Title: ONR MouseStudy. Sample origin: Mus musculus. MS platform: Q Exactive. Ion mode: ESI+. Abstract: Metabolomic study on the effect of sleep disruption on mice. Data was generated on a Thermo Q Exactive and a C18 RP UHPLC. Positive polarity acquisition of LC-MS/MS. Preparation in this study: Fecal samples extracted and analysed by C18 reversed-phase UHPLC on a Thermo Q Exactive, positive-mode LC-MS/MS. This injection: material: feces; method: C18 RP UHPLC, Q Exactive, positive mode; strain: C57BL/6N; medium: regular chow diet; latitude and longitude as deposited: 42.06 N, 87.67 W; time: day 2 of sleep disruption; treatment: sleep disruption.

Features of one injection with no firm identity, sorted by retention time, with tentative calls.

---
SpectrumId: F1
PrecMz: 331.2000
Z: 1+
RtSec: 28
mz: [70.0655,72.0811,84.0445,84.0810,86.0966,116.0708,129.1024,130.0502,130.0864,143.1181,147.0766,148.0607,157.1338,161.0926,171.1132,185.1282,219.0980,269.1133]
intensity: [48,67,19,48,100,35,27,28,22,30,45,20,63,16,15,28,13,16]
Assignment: By mass alone: 130.0502 C5H8NO3+, 116.0708 C5H10NO2+, 86.0966 C5H12N+, 84.0810 C5H10N+, 84.0445 C4H6NO+, 72.0811 C4H10N+, 70.0655 C4H8N+. Possible markers: 86.0966 (leucine or isoleucine immonium), 84.0810 (lysine or pipecolate immonium), 84.0445 (glutamate or glutamine fragment). Candidate ion formulas, none certain: C19H27N2O3+ (score 0.13, explains 89%).

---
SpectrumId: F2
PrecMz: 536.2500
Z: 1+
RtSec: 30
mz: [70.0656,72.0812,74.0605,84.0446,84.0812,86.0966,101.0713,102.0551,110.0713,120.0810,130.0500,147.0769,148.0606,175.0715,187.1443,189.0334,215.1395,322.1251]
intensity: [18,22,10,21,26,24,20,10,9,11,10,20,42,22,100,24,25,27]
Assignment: By mass alone: 130.0500 C5H8NO3+, 120.0810 C8H10N+, 102.0551 C4H8NO2+, 101.0713 C4H9N2O+, 86.0966 C5H12N+, 84.0812 C5H10N+, 84.0446 C4H6NO+, 74.0605 C3H8NO+, 72.0812 C4H10N+, 70.0656 C4H8N+. Possible markers: 86.0966 (leucine or isoleucine immonium), 84.0812 (lysine or pipecolate immonium), 84.0446 (glutamate or glutamine fragment).

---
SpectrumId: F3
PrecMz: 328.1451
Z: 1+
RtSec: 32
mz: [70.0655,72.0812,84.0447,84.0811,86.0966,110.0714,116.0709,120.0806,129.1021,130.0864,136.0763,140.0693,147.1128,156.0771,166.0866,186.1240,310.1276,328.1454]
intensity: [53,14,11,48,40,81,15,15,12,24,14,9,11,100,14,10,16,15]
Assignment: By mass alone: 120.0806 C8H10N+, 116.0709 C5H10NO2+, 86.0966 C5H12N+, 84.0811 C5H10N+, 84.0447 C4H6NO+, 72.0812 C4H10N+, 70.0655 C4H8N+. Possible markers: 120.0806 (phenylalanine immonium), 86.0966 (leucine or isoleucine immonium), 84.0811 (lysine or pipecolate immonium).

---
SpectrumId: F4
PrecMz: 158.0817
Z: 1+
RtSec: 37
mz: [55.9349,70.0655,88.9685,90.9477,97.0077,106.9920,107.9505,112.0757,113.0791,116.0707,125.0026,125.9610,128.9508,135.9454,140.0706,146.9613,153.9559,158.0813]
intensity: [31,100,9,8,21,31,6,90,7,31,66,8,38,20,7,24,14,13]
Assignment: [M+H]+ of C7H11NO3, probably N-acetylproline, CC(=O)N1CCCC1C(=O)O. Some main peaks are unassigned, so the spectrum may be mixed.

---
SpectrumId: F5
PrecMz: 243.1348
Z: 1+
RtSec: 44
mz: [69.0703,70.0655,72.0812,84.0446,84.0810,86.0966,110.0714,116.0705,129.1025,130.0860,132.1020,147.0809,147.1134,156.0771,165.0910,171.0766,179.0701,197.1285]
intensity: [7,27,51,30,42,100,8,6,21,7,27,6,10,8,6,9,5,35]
label: ["C5H9+","C4H8N+","C4H10N+","C4H6NO+","C5H10N+","C5H12N+",null,"C5H10NO2+","C6H13N2O+","C6H12NO2+","C6H14NO2+","C10H11O+","C6H15N2O2+",null,"C10H13O2+","C7H11N2O3+","C10H11O3+","C10H17N2O2+"]
Assignment: Ion formula probably C11H19N2O4+. This ion alone may not settle the call.

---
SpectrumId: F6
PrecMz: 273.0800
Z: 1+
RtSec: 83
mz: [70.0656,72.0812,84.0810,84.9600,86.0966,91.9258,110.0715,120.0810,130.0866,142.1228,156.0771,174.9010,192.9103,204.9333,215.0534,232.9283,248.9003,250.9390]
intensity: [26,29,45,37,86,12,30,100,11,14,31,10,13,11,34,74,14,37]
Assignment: By mass alone: 120.0810 C8H10N+, 72.0812 C4H10N+, 70.0656 C4H8N+. Possible markers: 120.0810 (phenylalanine immonium), 70.0656 (proline immonium).

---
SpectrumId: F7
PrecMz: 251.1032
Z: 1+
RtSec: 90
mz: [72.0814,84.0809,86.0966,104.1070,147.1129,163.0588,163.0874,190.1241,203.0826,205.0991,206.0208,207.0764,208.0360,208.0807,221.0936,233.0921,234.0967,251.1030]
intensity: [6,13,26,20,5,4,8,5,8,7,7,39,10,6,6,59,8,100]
label: ["C4H10N+","C5H10N+",null,null,null,null,"C9H11N2O+",null,"C11H11N2O2+",null,null,"C10H11N2O3+",null,null,"C11H13N2O3+","C12H13N2O3+",null,"C12H15N2O4+ precursor"]
Assignment: Ion C12H15N2O4+, likely [M+H]+ of C12H14N2O4; structure open.

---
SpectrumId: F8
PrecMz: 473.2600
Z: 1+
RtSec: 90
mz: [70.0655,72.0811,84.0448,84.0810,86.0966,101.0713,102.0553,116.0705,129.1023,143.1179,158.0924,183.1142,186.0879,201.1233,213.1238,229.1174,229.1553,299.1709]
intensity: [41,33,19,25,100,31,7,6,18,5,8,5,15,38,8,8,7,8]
label: ["C4H8N+","C4H10N+","C4H6NO+","C5H10N+","C5H12N+","C4H9N2O+","C4H8NO2+","C5H10NO2+","C6H13N2O+","C7H15N2O+","C6H12N3O2+","C9H15N2O2+","C7H12N3O3+","C9H17N2O3+","C10H17N2O3+","C10H17N2O4+","C11H21N2O3+",null]
Assignment: Ion formula probably C21H37N4O8+.

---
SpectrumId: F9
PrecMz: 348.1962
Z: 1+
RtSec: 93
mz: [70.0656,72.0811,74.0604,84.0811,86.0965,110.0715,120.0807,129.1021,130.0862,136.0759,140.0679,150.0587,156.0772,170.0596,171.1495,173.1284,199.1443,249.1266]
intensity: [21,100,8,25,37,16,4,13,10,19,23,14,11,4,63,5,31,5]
label: ["C4H8N+","C4H10N+","C3H8NO+","C5H10N+","C5H12N+","C5H8N3+","C8H10N+","C6H13N2O+","C6H12NO2+","C8H10NO+",null,"C5H12NO2S+","C6H10N3O2+",null,"C9H19N2O+","C8H17N2O2+","C10H19N2O2+","C10H21N2O3S+"]
Assignment: [M+H]+ of C15H29N3O4S; a weak lead is Val-Val-Met, CSCCC(NC(=O)C(NC(=O)C(N)C(C)C)C(C)C)C(=O)O or something close to it.
Ranked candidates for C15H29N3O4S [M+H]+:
Val-Val-Met, CSCCC(NC(=O)C(NC(=O)C(N)C(C)C)C(C)C)C(=O)O (0.53)
other (0.47)

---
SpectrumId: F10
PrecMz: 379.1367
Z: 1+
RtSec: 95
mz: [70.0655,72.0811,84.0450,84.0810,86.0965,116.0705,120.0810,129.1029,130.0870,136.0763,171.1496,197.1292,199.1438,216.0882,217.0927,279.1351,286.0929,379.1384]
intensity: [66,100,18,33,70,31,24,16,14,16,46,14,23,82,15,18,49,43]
label: ["C4H8N+","C4H10N+","C4H6NO+","C5H10N+","C5H12N+","C5H10NO2+","C8H10N+","C6H13N2O+","C6H12NO2+","C8H10NO+",null,null,null,null,null,null,"C13H12N5O3+","C15H19N6O6+ precursor"]
Assignment: Ion formula probably C15H19N6O6+. This spectrum alone may not be enough to confirm it.
Ranked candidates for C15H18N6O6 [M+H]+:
COC(=O)NC(C(=O)O)C(O)Cc1c(C)nc2n(C)c3nc[nH]c3c(=O)n12 (in silico) (0.12)
other (0.88)

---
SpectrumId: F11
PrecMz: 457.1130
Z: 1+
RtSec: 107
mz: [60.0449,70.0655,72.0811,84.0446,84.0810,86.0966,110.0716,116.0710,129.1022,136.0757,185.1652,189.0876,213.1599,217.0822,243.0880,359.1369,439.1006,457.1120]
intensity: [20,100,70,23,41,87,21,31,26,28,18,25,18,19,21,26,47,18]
label: ["C2H6NO+","C4H8N+","C4H10N+","C4H6NO+","C5H10N+","C5H12N+","C5H8N3+","C5H10NO2+","C6H13N2O+","C8H10NO+",null,"C7H13N2O4+",null,null,null,"C17H19N4O5+","C17H20N4O8P+","C17H22N4O9P+ precursor"]
Assignment: [M+H]+ of C17H21N4O9P; best candidate, uncertain: flavin mononucleotide, Cc1cc2nc3c(O)nc(=O)nc-3n(CC(O)C(O)C(O)COP(=O)(O)O)c2cc1C.
Ranked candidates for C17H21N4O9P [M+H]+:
flavin mononucleotide, Cc1cc2nc3c(O)nc(=O)nc-3n(CC(O)C(O)C(O)COP(=O)(O)O)c2cc1C (0.59)
Cc1cc2nc3c(=O)[nH]c(=O)nc-3n(CC(O)C(OP(=O)(O)O)C(O)CO)c2cc1C (0.14)
Cc1cc2nc3c(=O)[nH]c(=O)nc-3n(CC(O)C(O)C(CO)OP(=O)(O)O)c2cc1C (0.09)
Cc1ccc2c(nc3c(=O)[nH]c(=O)nc-3n2CC(O)C(O)C(O)COP(=O)(O)O)c1C (0.06)
Cc1cc2nc3c(=O)n(P(=O)(O)O)c(=O)nc-3n(CC(O)C(O)C(O)CO)c2cc1C (0.05)
other (0.07)

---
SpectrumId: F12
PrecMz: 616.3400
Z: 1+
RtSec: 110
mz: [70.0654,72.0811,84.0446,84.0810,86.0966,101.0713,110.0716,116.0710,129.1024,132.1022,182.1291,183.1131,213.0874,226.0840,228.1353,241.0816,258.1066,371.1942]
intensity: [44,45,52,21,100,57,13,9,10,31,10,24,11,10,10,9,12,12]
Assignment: By mass alone: 116.0710 C5H10NO2+, 101.0713 C4H9N2O+, 86.0966 C5H12N+, 84.0810 C5H10N+, 84.0446 C4H6NO+, 72.0811 C4H10N+, 70.0654 C4H8N+. Possible markers: 86.0966 (leucine or isoleucine immonium), 84.0810 (lysine or pipecolate immonium), 84.0446 (glutamate or glutamine fragment).

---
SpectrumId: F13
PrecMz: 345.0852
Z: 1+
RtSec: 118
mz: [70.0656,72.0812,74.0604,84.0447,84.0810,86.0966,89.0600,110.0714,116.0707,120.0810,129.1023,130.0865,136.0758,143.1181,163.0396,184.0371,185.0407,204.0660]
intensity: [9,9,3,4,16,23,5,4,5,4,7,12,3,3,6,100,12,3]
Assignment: By mass alone: 116.0707 C5H10NO2+, 89.0600 C4H9O2+, 86.0966 C5H12N+, 84.0810 C5H10N+, 72.0812 C4H10N+, 70.0656 C4H8N+. Possible markers: 86.0966 (leucine or isoleucine immonium), 84.0810 (lysine or pipecolate immonium). Candidate ion formulas, none certain: C13H18N2O7P+ (score 0.14, explains 100%).

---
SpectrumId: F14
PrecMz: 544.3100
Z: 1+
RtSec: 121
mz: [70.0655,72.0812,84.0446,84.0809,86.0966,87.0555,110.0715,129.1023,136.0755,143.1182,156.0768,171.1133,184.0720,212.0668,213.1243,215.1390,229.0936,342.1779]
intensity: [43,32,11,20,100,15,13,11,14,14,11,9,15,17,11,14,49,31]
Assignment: By mass alone: 87.0555 C3H7N2O+, 86.0966 C5H12N+, 84.0809 C5H10N+, 84.0446 C4H6NO+, 72.0812 C4H10N+, 70.0655 C4H8N+. Possible markers: 84.0809 (lysine or pipecolate immonium), 70.0655 (proline immonium).

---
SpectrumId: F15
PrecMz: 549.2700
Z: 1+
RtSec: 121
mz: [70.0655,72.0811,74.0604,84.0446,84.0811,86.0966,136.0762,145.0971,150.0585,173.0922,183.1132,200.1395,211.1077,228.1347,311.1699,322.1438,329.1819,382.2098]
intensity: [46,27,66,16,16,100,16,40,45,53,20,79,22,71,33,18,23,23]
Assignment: By mass alone: 86.0966 C5H12N+, 84.0811 C5H10N+, 84.0446 C4H6NO+, 74.0604 C3H8NO+, 72.0811 C4H10N+, 70.0655 C4H8N+. Possible markers: 86.0966 (leucine or isoleucine immonium), 84.0811 (lysine or pipecolate immonium), 84.0446 (glutamate or glutamine fragment).

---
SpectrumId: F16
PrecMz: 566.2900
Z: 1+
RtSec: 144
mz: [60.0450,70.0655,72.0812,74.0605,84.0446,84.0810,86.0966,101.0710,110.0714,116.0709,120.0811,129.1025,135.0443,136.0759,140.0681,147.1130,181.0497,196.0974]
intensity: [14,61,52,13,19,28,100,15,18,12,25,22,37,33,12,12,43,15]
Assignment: By mass alone: 120.0811 C8H10N+, 116.0709 C5H10NO2+, 101.0710 C4H9N2O+, 86.0966 C5H12N+, 84.0810 C5H10N+, 84.0446 C4H6NO+, 74.0605 C3H8NO+, 72.0812 C4H10N+, 70.0655 C4H8N+, 60.0450 C2H6NO+. Possible markers: 120.0811 (phenylalanine immonium), 86.0966 (leucine or isoleucine immonium), 84.0810 (lysine or pipecolate immonium).

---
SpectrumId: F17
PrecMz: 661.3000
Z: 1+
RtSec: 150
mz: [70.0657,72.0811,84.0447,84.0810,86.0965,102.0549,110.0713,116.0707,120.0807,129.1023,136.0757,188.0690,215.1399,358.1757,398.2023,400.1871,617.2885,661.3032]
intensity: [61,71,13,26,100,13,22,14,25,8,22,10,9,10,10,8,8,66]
label: ["C4H8N+","C4H10N+","C4H6NO+","C5H10N+","C5H12N+","C4H8NO2+","C5H8N3+","C5H10NO2+","C8H10N+","C6H13N2O+","C8H10NO+","C9H11NNaO2+",null,null,null,null,null,"C30H46N4NaO11+ precursor"]
Assignment: Ion C30H46N4NaO11+, likely [M+Na]+ of C30H46N4O11; structure open. This scan alone may not settle the call.
Ranked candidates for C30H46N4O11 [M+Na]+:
CC(C)CC(NC(=O)C(NCC(=O)C(O)C(O)C(O)CO)C(C)O)C(=O)NC(Cc1ccccc1)C(=O)N1CCCC1C(=O)O (in silico) (0.07)
CC(C)CC(NC(=O)C1CCCN1C(=O)C(NCC(=O)C(O)C(O)C(O)CO)C(C)O)C(=O)NC(Cc1ccccc1)C(=O)O (in silico) (0.05)
other (0.88)

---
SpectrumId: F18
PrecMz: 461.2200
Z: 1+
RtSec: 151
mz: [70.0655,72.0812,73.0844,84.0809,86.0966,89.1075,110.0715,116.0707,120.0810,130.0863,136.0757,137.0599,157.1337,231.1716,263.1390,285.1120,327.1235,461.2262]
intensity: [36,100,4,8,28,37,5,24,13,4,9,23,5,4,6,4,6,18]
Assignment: By mass alone: 120.0810 C8H10N+, 116.0707 C5H10NO2+, 89.1075 C4H13N2+, 86.0966 C5H12N+, 84.0809 C5H10N+, 72.0812 C4H10N+, 70.0655 C4H8N+. Possible markers: 86.0966 (leucine or isoleucine immonium), 70.0655 (proline immonium).

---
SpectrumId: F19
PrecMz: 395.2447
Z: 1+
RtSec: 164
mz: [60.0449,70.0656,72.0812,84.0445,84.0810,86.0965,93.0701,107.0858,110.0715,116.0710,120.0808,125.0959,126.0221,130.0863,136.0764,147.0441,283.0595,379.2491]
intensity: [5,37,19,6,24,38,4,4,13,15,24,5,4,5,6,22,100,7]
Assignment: By mass alone: 120.0808 C8H10N+, 116.0710 C5H10NO2+, 86.0965 C5H12N+, 84.0810 C5H10N+, 84.0445 C4H6NO+, 72.0812 C4H10N+, 70.0656 C4H8N+. Possible markers: 120.0808 (phenylalanine immonium), 86.0965 (leucine or isoleucine immonium), 84.0810 (lysine or pipecolate immonium).

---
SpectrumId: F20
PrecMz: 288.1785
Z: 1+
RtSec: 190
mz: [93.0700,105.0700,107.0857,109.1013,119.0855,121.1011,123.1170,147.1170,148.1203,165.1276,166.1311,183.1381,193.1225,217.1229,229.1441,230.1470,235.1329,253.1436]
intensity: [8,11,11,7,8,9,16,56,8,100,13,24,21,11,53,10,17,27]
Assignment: By mass alone: 147.1170 C11H15+, 123.1170 C9H15+, 121.1011 C9H13+, 119.0855 C9H11+, 109.1013 C8H13+, 107.0857 C8H11+, 105.0700 C8H9+, 93.0700 C7H9+. Candidate ion formulas, none certain: C14H26NO5+ (score 0.24, explains 89%). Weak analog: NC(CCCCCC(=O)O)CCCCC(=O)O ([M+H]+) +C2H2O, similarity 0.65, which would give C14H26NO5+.

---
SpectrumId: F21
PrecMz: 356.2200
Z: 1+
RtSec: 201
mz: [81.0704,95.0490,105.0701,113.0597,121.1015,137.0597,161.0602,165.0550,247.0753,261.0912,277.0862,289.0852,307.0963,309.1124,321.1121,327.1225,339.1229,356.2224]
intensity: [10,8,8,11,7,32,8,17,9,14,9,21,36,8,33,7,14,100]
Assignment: By mass alone: 121.1015 C9H13+, 105.0701 C8H9+, 81.0704 C6H9+.

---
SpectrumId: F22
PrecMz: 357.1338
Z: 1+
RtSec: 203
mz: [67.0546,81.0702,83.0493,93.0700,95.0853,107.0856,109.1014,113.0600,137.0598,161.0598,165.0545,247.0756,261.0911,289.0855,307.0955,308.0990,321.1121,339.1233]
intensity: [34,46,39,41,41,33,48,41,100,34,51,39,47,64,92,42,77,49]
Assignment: Losses from the precursor: H2O to 339.1233, 2 H2O to 321.1121. By mass alone: 109.1014 C8H13+, 107.0856 C8H11+, 95.0853 C7H11+, 93.0700 C7H9+, 81.0702 C6H9+, 67.0546 C5H7+.

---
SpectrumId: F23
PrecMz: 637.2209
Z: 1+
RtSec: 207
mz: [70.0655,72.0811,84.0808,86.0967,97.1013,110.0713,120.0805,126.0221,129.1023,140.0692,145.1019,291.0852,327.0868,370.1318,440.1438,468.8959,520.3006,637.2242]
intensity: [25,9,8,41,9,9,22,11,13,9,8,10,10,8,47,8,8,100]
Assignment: By mass alone: 145.1019 C11H13+, 120.0805 C8H10N+, 97.1013 C7H13+, 86.0967 C5H12N+, 84.0808 C5H10N+, 72.0811 C4H10N+, 70.0655 C4H8N+. Possible markers: 120.0805 (phenylalanine immonium), 86.0967 (leucine or isoleucine immonium), 84.0808 (lysine or pipecolate immonium). Candidate ion formulas, none certain: C24H37N4O16+ (score 0.08, explains 88%).

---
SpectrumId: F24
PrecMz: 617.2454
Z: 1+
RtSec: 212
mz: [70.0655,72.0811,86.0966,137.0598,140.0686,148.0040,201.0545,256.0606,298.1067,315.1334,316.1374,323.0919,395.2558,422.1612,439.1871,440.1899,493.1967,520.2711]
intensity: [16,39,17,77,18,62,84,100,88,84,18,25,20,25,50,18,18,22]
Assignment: By mass alone: 86.0966 C5H12N+, 72.0811 C4H10N+, 70.0655 C4H8N+. Possible markers: 86.0966 (leucine or isoleucine immonium), 70.0655 (proline immonium).

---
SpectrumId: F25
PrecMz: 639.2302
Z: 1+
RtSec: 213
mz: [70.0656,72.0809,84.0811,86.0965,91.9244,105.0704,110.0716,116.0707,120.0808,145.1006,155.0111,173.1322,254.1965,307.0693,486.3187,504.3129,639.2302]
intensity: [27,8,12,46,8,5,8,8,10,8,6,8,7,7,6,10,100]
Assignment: By mass alone: 120.0808 C8H10N+, 116.0707 C5H10NO2+, 105.0704 C8H9+, 86.0965 C5H12N+, 84.0811 C5H10N+, 72.0809 C4H10N+, 70.0656 C4H8N+. Possible markers: 120.0808 (phenylalanine immonium), 86.0965 (leucine or isoleucine immonium), 84.0811 (lysine or pipecolate immonium).
